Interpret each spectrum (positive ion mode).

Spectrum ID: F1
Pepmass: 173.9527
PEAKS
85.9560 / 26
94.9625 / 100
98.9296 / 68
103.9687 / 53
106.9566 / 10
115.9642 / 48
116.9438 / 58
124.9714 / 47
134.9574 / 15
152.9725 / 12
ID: Likely inorganic or metal-containing ion. (p = 0.80). RT 4.6 min.

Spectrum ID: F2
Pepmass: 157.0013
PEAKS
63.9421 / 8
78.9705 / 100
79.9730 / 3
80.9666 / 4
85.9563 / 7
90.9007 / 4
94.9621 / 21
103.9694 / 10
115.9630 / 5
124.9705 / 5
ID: Likely inorganic or metal-containing ion. (p = 0.80). RT 4.6 min.

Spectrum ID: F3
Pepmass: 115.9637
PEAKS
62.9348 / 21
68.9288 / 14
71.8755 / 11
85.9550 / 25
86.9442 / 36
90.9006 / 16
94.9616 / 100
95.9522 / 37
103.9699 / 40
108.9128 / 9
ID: Likely inorganic or metal-containing ion. (p = 0.80). RT 9.7 min.

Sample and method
Acquired on: impact HD
Run type: medium control
Extract: 50% methanol-water
Treatment: coffee extract
Setting: anaerobic
Medium: diluted BHI
Time: 48 h
Dataset: Human Gut Bacteria Pilot Biotransformation
Accession: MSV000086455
